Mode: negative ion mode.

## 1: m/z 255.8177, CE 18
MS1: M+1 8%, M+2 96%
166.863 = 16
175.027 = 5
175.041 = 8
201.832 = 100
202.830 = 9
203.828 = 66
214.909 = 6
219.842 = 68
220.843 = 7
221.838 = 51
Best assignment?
Reads as inorganic or metal-containing ion. RT = 10.8 min

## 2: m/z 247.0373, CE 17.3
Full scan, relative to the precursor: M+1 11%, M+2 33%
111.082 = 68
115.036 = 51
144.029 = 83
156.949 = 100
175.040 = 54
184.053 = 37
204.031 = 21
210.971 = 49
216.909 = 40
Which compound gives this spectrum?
Mass differences fit HNCO to 204.031. Small ions: 111.082 C7H11O-. RT = 10.8 min

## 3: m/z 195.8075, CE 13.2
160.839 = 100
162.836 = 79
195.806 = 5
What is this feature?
Reads as inorganic or metal-containing ion. RT = 11.1 min

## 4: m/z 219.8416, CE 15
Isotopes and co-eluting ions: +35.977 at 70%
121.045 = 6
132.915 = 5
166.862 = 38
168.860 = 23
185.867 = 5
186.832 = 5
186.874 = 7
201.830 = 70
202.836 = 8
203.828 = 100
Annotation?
Reads as inorganic or metal-containing ion. RT = 11.1 min

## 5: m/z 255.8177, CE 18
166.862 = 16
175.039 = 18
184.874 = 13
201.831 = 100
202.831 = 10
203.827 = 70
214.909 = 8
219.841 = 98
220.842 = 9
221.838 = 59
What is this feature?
Reads as inorganic or metal-containing ion. RT = 11.2 min

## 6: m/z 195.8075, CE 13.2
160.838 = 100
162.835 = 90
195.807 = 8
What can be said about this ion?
Reads as inorganic or metal-containing ion. RT = 11.2 min

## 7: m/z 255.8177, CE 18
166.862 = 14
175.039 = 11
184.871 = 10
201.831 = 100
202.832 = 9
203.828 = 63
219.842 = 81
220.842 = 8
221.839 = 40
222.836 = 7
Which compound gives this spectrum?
Reads as inorganic or metal-containing ion. RT = 11.4 min

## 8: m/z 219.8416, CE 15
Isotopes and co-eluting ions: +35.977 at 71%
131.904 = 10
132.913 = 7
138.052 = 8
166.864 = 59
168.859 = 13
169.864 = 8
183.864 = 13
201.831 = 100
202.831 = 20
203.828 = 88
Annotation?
Reads as inorganic or metal-containing ion. RT = 11.4 min

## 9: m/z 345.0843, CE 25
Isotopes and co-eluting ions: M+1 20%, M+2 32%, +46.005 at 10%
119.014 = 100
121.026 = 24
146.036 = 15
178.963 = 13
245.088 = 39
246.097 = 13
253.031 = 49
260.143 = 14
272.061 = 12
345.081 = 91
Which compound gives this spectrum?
Unknown. RT = 11.4 min

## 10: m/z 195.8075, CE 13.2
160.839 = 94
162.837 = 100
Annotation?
Reads as inorganic or metal-containing ion. RT = 11.6 min

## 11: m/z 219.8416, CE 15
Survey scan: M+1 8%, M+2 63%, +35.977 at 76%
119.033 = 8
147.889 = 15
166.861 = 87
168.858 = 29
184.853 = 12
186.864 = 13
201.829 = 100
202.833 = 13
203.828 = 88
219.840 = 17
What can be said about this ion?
Reads as inorganic or metal-containing ion. RT = 11.6 min

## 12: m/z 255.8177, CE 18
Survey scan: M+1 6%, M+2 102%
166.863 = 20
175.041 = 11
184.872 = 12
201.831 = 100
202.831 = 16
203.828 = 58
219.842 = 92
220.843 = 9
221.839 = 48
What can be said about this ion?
Reads as inorganic or metal-containing ion. RT = 11.7 min

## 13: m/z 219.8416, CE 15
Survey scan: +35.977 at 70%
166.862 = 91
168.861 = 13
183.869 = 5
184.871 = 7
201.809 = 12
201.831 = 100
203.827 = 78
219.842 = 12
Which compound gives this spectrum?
Reads as inorganic or metal-containing ion. RT = 11.8 min

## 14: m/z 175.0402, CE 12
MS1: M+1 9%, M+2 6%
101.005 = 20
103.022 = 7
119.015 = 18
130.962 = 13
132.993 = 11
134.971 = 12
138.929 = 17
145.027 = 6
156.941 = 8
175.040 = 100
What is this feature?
Mass differences fit C3H6 to 132.993. RT = 11.8 min

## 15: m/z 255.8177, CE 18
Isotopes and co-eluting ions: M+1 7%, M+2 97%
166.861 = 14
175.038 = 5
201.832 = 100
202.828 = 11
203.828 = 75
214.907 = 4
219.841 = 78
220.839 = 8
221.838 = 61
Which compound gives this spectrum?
Reads as inorganic or metal-containing ion. RT = 11.9 min

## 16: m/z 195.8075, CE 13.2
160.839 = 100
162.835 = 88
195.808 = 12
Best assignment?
Reads as inorganic or metal-containing ion. RT = 12.0 min

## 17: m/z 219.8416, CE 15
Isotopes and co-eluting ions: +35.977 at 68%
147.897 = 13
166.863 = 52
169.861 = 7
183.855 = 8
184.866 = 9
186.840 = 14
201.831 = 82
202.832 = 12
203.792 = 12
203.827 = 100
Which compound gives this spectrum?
Reads as inorganic or metal-containing ion. RT = 12.0 min

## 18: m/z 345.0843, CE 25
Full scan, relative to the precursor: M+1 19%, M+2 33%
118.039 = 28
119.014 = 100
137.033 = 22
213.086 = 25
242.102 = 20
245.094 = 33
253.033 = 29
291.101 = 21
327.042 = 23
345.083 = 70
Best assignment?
Ranked ion formulas (unconfirmed): C12H17N4O6S-, score 0.14. RT = 12.1 min

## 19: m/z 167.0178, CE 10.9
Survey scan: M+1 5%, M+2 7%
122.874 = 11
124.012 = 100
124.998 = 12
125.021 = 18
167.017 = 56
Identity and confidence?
Reads as magnesium adduct ion (MgC4H5N3O3-). A better scan would help confirm this. RT = 12.2 min

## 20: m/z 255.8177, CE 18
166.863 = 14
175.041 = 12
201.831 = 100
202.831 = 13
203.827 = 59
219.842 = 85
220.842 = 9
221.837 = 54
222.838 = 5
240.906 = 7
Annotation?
Reads as inorganic or metal-containing ion. RT = 12.3 min

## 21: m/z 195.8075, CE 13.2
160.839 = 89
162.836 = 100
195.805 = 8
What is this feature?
Reads as inorganic or metal-containing ion. RT = 12.3 min

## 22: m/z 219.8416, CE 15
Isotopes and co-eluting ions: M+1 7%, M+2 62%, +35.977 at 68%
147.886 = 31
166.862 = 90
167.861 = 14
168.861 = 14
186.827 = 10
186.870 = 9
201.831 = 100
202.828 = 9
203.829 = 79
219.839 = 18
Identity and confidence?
Reads as inorganic or metal-containing ion. RT = 12.3 min

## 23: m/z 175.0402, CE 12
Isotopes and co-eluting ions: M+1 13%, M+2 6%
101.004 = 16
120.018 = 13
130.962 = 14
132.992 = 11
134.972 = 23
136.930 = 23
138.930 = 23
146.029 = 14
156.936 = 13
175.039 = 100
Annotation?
Mass differences fit C3H6 to 132.992. RT = 12.4 min

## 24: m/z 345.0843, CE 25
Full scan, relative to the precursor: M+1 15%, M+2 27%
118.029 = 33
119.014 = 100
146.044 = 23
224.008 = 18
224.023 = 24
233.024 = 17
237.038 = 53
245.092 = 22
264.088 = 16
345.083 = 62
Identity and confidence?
Ranked ion formulas (unconfirmed): C12H17N4O6S-, score 0.12. RT = 12.4 min

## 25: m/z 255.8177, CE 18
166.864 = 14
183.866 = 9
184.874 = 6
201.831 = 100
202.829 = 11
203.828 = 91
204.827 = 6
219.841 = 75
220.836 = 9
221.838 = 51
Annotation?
Reads as inorganic or metal-containing ion. RT = 12.5 min

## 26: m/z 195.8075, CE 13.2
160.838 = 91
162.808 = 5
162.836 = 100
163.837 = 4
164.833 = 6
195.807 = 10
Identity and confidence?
Reads as inorganic or metal-containing ion. RT = 12.5 min

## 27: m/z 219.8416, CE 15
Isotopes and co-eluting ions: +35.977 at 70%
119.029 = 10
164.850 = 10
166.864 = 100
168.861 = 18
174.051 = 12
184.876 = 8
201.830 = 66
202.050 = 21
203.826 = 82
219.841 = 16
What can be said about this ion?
Reads as inorganic or metal-containing ion. RT = 12.5 min

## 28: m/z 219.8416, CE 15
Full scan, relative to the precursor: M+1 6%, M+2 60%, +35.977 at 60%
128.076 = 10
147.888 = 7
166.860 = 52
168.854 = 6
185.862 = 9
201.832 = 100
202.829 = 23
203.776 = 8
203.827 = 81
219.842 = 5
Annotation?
Reads as inorganic or metal-containing ion. RT = 12.7 min

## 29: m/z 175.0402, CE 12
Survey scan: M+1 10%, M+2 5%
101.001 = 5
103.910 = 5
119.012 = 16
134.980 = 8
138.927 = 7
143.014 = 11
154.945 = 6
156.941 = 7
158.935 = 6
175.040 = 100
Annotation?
Mass differences fit CH4O to 143.014. RT = 12.7 min

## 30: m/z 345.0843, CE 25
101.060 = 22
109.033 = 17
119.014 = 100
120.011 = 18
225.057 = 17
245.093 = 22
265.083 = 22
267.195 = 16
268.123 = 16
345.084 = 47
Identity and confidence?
Small ions: 101.060 C5H9O2-. RT = 12.8 min

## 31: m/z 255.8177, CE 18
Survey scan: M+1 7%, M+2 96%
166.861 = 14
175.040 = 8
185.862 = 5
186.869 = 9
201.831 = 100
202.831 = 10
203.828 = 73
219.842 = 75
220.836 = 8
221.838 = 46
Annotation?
Reads as inorganic or metal-containing ion. RT = 12.9 min

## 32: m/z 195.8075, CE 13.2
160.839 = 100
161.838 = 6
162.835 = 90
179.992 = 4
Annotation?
Reads as inorganic or metal-containing ion. RT = 12.9 min

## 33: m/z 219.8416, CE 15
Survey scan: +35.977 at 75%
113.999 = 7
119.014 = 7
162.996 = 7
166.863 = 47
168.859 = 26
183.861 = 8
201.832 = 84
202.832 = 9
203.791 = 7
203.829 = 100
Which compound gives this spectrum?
Reads as inorganic or metal-containing ion. RT = 12.9 min

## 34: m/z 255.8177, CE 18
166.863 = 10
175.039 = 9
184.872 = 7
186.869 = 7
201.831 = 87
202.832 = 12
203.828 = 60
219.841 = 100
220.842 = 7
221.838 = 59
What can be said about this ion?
Reads as inorganic or metal-containing ion. RT = 13.0 min

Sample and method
Sample origin: Homo sapiens
Instrument: Agilent 6550 QTOF
Method: HILIC negative mode
Material: follicular fluid
Clinical group: unexplained infertility
Sample: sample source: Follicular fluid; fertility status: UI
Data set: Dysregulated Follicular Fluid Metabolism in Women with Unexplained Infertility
